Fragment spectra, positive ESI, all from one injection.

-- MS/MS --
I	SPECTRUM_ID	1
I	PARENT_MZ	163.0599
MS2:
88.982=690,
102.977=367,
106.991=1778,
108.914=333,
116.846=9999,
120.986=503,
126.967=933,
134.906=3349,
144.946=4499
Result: Best ion formula, uncertain: C6H11O5+. This ion alone may not settle the call. Some main peaks are unassigned, so the spectrum may be mixed. Retention 17.6 min. Collision energy 35.

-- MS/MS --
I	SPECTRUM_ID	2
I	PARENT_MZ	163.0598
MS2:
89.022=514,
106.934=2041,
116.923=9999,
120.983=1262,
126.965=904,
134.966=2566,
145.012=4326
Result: Best ion formula, uncertain: C6H11O5+. This ion alone may not settle the call. Some main peaks are unassigned, so the spectrum may be mixed. Retention 17.6 min. Collision energy 35.

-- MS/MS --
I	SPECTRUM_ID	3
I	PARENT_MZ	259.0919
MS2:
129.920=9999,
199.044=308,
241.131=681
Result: Composition C10H15N2O6+; not identified further. This scan alone may not settle the call. Some main peaks are unassigned, so the spectrum may be mixed. Retention 17.9 min. Collision energy 35.

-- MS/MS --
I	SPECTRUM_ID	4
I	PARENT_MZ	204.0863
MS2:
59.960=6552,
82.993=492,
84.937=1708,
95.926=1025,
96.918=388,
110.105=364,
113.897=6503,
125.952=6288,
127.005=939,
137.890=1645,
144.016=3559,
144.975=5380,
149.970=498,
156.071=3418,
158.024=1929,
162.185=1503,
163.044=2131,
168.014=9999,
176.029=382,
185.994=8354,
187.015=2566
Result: Composition C8H14NO5+; not identified further. This scan alone may not settle the call. Some main peaks are unassigned, so the spectrum may be mixed. Retention 18.0 min. Collision energy 35.

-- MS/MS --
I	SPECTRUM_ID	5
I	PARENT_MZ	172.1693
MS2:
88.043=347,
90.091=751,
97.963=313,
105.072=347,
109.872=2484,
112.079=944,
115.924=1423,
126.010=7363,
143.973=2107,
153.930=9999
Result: Best ion formula, uncertain: C10H22NO+. This scan alone may not settle the call. Some main peaks are unassigned, so the spectrum may be mixed. The spectrum may be mixed. Retention 18.0 min. Collision energy 35.

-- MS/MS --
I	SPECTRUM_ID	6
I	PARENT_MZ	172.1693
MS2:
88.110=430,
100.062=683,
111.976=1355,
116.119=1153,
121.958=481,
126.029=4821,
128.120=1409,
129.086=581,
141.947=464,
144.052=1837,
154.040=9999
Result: Best ion formula, uncertain: C10H22NO+. Some main peaks are unassigned, so the spectrum may be mixed. Retention 18.0 min. Collision energy 35.

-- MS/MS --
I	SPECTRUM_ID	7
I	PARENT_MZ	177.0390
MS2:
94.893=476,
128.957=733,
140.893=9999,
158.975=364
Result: Composition C6H9O6+; not identified further. This scan alone may not settle the call. Some main peaks are unassigned, so the spectrum may be mixed. The spectrum may be mixed. Retention 18.1 min. Collision energy 35.

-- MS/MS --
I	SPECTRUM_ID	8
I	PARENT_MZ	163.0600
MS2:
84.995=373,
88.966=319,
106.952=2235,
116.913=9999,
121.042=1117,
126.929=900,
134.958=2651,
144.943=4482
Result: Best ion formula, uncertain: C6H11O5+. This ion alone may not settle the call. Some main peaks are unassigned, so the spectrum may be mixed. Retention 18.1 min. Collision energy 35.

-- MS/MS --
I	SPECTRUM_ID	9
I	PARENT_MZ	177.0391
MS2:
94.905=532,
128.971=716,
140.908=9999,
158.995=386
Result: Composition C6H9O6+; not identified further. This scan alone may not settle the call. Some main peaks are unassigned, so the spectrum may be mixed. Retention 18.1 min. Collision energy 35.

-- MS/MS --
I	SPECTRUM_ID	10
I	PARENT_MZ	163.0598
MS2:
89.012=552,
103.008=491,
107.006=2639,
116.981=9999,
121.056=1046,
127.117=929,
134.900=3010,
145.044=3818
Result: Best ion formula, uncertain: C6H11O5+. Possibly formed in the source. Some main peaks are unassigned, so the spectrum may be mixed. Retention 18.2 min. Collision energy 35.

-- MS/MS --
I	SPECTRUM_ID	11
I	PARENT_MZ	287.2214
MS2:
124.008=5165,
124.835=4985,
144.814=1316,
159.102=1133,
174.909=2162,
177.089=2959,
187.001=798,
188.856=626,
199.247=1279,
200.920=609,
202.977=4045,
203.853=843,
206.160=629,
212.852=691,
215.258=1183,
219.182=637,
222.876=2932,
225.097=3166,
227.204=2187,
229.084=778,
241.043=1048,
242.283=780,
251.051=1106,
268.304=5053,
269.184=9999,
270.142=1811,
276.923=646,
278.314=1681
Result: Best ion formula, uncertain: C16H31O4+. Some main peaks are unassigned, so the spectrum may be mixed. Retention 18.2 min. Collision energy 35.

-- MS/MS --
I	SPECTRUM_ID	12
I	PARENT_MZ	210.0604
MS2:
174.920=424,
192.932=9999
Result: Composition C6H12NO7+; not identified further. This scan alone may not settle the call. Some main peaks are unassigned, so the spectrum may be mixed. Retention 18.3 min. Collision energy 35.

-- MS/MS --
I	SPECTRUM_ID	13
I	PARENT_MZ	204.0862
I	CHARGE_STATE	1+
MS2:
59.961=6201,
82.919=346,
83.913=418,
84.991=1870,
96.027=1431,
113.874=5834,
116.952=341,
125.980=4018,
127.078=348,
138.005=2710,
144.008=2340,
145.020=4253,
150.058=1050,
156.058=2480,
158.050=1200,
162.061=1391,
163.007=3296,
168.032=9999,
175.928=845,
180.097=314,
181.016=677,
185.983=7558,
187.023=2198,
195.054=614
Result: Composition C8H14NO5+; not identified further. This scan alone may not settle the call. Some main peaks are unassigned, so the spectrum may be mixed. Retention 18.4 min. Collision energy 35.

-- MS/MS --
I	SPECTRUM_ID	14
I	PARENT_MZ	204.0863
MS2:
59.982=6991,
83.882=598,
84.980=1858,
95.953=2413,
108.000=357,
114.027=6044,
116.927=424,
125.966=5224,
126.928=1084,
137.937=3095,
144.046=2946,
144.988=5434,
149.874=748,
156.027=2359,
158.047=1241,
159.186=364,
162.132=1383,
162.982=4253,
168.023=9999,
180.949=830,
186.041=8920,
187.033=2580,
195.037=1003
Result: Composition C8H14NO5+; not identified further. This scan alone may not settle the call. Some main peaks are unassigned, so the spectrum may be mixed. Retention 18.4 min. Collision energy 35.

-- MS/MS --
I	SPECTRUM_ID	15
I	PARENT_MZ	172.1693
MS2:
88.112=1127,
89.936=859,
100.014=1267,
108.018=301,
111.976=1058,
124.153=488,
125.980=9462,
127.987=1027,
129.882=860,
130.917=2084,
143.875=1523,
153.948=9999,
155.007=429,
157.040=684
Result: Best ion formula, uncertain: C10H22NO+. Some main peaks are unassigned, so the spectrum may be mixed. Retention 18.4 min. Collision energy 35.

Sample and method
Listed for the study as a whole: Petroselinum crispum, blank sample
MS platform: LTQ-FT (Thermo Fisher Scientific)
Sample: treatment: greenhouse grown, 34S labeled; tissue: shoot; cultivar: Paramount; organism: Petroselinum crispum
Study: LC-MS analysis of parsley
